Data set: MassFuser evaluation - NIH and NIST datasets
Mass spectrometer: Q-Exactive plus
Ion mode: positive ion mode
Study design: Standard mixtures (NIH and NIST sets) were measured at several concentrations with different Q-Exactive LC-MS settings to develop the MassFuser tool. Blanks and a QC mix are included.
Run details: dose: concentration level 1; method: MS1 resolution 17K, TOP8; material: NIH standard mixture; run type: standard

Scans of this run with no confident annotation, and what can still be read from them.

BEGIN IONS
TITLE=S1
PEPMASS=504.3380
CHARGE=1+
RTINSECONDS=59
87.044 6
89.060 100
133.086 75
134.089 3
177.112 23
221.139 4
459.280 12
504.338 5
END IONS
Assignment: [M+NH4]+ of C22H46O11; best candidate, uncertain: CCOCCOCCOCCOCCOCCOCCOCCOCCOCCOCCO. Class: Organooxygen compounds. (p = 0.64).
Possible structures for C22H46O11 [M+NH4]+ (probability): CCOCCOCCOCCOCCOCCOCCOCCOCCOCCOCCO 0.64; OCCOCCOCCOCCOCCCCOCCOCCOCCOCCOCCO 0.03; other 0.33
Assigned peaks: 87.044 = C4H7O2+; 89.060 = C4H9O2+; 133.086 = C6H13O3+; 177.112 = C8H17O4+; 459.280 = C20H43O11+ (loss of C2H7N); 504.338 = C22H50NO11+ precursor

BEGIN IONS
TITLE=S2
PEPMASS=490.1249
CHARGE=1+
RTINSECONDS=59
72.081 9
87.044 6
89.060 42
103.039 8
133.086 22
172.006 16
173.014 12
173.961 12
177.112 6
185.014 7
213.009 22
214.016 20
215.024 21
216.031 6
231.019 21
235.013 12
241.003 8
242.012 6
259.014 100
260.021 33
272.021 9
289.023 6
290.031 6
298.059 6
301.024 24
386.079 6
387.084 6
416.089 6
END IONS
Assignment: Probably not a sample metabolite as such: iron adduct ion, FeC18H30N2O10+. (p = 0.79)

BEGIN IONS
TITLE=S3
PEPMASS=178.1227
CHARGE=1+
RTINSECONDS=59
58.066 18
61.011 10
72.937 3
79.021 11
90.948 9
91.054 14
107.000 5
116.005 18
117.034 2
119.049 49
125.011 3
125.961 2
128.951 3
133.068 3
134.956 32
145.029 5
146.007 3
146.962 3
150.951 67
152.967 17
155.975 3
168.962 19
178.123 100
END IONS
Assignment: Tentative composition C11H16NO+.

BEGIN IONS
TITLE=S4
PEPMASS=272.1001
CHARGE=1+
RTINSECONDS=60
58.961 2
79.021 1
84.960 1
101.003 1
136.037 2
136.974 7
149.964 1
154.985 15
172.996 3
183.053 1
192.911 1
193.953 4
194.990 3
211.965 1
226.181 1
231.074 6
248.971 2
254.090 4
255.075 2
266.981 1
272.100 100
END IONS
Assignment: [M+Na]+ of C12H15N3O3; best candidate, uncertain: 2-[[(2S)-2-acetamidopropanoyl]amino]benzamide, CC(=O)NC(C)C(=O)Nc1ccccc1C(N)=O. Class: Benzene and substituted derivatives. This ion alone may not settle the call. (p = 0.66).
Assigned peaks: 136.037 = C5H7NNaO2+ (loss of C7H8N2O); 231.074 = C10H12N2NaO3+ (loss of C2H3N); 254.090 = C12H13N3NaO2+ (loss of H2O); 255.075 = C12H12N2NaO3+ (loss of NH3); 272.100 = C12H15N3NaO3+ precursor

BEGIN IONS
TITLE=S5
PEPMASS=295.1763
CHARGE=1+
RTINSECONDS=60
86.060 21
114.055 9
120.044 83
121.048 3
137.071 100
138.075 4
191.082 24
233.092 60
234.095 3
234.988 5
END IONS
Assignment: Tentative formulas, best first: C14H23N4O3+ 0.54. The first would be C14H22N4O3 as [M+H]+. If C14H23N4O3+: main product ions: 191.082 C10H11N2O2+, 137.071 C7H9N2O+, 120.044 C7H6NO+, 114.055 C5H8NO2+, 86.060 C4H8NO+.

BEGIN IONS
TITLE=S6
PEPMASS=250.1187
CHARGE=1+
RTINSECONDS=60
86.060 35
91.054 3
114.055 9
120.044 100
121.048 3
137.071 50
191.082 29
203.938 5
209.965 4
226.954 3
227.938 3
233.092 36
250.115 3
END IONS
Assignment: Likely 2-[[(2S)-2-acetamidopropanoyl]amino]benzamide, CC(=O)NC(C)C(=O)Nc1ccccc1C(N)=O (C12H15N3O3, [M+H]+). Class: Benzene and substituted derivatives. (p = 0.71).
Possible structures for C12H15N3O3 [M+H]+ (probability): 2-[[(2S)-2-acetamidopropanoyl]amino]benzamide, CC(=O)NC(C)C(=O)Nc1ccccc1C(N)=O 0.71; other 0.29
Assigned peaks: 86.060 = C4H8NO+ from *C(C)NC(C)=O; 114.055 = C5H8NO2+ from *C(=O)C(C)NC(C)=O; 120.044 = C7H6NO+ from *c1ccccc1C(N)=O; 137.071 = C7H9N2O+ from *Nc1ccccc1C(N)=O; 191.082 = C10H11N2O2+ from *C(C)C(=O)Nc1ccccc1C(N)=O; 233.092 = C12H13N2O3+ (loss of NH3)

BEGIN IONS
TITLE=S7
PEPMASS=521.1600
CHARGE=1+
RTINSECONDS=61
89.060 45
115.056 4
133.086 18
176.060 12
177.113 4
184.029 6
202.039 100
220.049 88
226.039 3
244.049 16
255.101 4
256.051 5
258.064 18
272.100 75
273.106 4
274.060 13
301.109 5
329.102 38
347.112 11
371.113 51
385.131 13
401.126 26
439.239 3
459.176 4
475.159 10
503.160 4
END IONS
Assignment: By mass alone: 133.086 C6H13O3+, 89.060 C4H9O2+. Possible markers: 133.086 (polyethylene glycol unit), 89.060 (polyethylene glycol unit).

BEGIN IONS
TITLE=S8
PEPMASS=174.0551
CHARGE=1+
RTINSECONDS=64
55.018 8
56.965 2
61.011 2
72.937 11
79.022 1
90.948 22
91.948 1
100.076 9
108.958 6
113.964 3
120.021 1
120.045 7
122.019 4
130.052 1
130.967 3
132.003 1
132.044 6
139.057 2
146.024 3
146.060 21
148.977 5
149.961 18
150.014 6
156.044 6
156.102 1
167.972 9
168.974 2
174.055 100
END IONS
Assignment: Tentative composition C10H8NO2+.

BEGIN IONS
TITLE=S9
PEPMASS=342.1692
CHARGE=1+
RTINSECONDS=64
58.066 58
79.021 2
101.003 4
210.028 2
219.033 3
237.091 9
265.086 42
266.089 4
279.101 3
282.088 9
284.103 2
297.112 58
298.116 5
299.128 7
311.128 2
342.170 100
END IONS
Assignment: Ion formula C20H24NO4+; adduct and structure open. Class: Aporphines. (p = 1.00).
Possible structures for C20H23NO4 [M+H]+ (probability): Magnoflorine, COc1cc2c3c(c1[O-])-c1c(ccc(OC)c1O)CC3[N+](C)(C)CC2 0.30; other 0.70
Assigned peaks: 58.066 = C3H8N+; 237.091 = C16H13O2+ (loss of C4H11NO2); 265.086 = C17H13O3+ (loss of C3H11NO); 279.101 = C18H15O3+ (loss of C2H9NO); 282.088 = C17H14O4+•; 297.112 = C18H17O4+ (loss of C2H7N); 299.128 = C18H19O4+ (loss of C2H5N); 311.128 = C19H19O4+ (loss of CH5N); 342.170 = C20H24NO4+ precursor

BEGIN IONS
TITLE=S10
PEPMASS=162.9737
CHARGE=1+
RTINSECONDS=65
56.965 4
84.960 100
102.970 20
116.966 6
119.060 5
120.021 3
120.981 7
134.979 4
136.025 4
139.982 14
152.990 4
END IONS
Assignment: Probably not a sample metabolite as such: calcium adduct ion, CaC3H7O3S+. (p = 0.65)

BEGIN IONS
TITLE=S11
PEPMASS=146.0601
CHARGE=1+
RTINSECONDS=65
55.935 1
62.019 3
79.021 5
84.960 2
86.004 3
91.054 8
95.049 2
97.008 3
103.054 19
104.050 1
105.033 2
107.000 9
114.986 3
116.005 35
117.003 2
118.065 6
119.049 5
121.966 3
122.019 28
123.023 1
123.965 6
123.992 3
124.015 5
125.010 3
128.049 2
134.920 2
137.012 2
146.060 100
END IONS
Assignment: Tentative composition C9H8NO+.

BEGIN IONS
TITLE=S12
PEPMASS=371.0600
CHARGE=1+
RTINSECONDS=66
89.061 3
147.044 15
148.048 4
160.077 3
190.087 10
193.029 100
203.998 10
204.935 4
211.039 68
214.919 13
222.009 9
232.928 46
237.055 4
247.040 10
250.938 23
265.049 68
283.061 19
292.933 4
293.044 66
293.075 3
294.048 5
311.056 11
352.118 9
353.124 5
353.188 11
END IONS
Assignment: Tentative formulas, best first: C16H14ClF2N2O4+ 0.10.

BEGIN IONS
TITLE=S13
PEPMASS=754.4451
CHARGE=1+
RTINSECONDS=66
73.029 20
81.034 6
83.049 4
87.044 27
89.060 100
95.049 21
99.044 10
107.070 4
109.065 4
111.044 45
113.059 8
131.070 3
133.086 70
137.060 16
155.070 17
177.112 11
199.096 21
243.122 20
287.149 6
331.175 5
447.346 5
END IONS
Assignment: By mass alone: 155.070 C8H11O3+, 133.086 C6H13O3+, 111.044 C6H7O2+, 99.044 C5H7O2+, 95.049 C6H7O+, 89.060 C4H9O2+, 87.044 C4H7O2+, 81.034 C5H5O+, 73.029 C3H5O2+. Possible markers: 133.086 (polyethylene glycol unit), 89.060 (polyethylene glycol unit).

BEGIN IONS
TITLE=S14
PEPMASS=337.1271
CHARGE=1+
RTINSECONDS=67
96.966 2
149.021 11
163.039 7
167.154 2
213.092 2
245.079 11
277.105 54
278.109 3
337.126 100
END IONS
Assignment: Ion C15H22NaO7+, likely [M+Na]+ of C15H22O7; structure open. (p = 0.89).
Assigned peaks: 149.021 = C6H6NaO3+ (loss of C9H16O4); 163.039 = C9H7O3+ (loss of C6H15NaO4); 245.079 = C12H14NaO4+ (loss of C3H8O3); 277.105 = C13H18NaO5+ (loss of C2H4O2); 337.126 = C15H22NaO7+ precursor

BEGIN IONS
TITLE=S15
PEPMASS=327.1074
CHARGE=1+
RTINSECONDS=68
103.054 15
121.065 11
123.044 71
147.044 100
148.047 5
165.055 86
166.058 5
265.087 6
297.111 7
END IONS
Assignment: Tentatively O=C(O)C=Cc1ccccc1OC1OC(CO)C(O)C(O)C1O or a related isomer (C15H18O8, [M+H]+). Class: Organooxygen compounds. (p = 0.68).
Possible structures for C15H18O8 [M+H]+ (probability): O=C(O)C=Cc1ccccc1OC1OC(CO)C(O)C(O)C1O 0.68; O=C(C=Cc1ccccc1O)OC1OC(CO)C(O)C(O)C1O 0.04; other 0.28
Assigned peaks: 103.054 = C8H7+; 121.065 = C8H9O+; 123.044 = C7H7O2+; 147.044 = C9H7O2+ (loss of C6H12O6); 165.055 = C9H9O3+ (loss of C6H10O5)

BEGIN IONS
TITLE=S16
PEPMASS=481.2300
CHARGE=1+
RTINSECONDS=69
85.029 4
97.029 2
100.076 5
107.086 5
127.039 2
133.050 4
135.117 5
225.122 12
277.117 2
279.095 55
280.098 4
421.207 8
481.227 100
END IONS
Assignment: By mass alone: 135.117 C10H15+, 107.086 C8H11+, 100.076 C5H10NO+, 85.029 C4H5O2+.

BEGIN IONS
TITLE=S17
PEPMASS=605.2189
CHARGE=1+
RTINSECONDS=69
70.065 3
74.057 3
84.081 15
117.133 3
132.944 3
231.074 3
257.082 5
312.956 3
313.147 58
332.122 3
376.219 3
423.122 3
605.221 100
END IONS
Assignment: By mass alone: 84.081 C5H10N+, 70.065 C4H8N+. Possible markers: 84.081 (lysine or pipecolate immonium). Tentative formulas, best first: C25H37N2O15+ 0.16.

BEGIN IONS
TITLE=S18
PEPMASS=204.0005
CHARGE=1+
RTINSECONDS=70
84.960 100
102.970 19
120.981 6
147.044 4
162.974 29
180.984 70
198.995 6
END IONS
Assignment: Likely inorganic or metal-containing ion. (p = 0.80)

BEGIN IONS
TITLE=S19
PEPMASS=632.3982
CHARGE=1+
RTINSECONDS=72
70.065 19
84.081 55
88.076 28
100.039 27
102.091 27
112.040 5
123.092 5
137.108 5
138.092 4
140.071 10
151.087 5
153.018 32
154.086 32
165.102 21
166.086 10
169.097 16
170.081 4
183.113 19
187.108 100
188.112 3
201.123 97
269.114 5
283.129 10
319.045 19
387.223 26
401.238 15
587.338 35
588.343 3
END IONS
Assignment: Ion C28H54N7O9+, likely [M+H]+ of C28H53N7O9; structure open. (p = 0.72).
Assigned peaks: 70.065 = C4H8N+; 84.081 = C5H10N+; 88.076 = C4H10NO+; 100.039 = C4H6NO2+; 102.091 = C5H12NO+; 112.040 = C5H6NO2+; 123.092 = C7H11N2+; 137.108 = C8H13N2+; 138.092 = C8H12NO+; 140.071 = C7H10NO2+; 151.087 = C8H11N2O+; 153.018 = C7H5O4+; 154.086 = C8H12NO2+; 165.102 = C9H13N2O+; 166.086 = C9H12NO2+; 169.097 = C8H13N2O2+; 170.081 = C8H12NO3+; 183.113 = C9H15N2O2+; 187.108 = C8H15N2O3+; 201.123 = C9H17N2O3+; 387.223 = C17H31N4O6+; 587.338 = C26H47N6O9+ (loss of C2H7N)
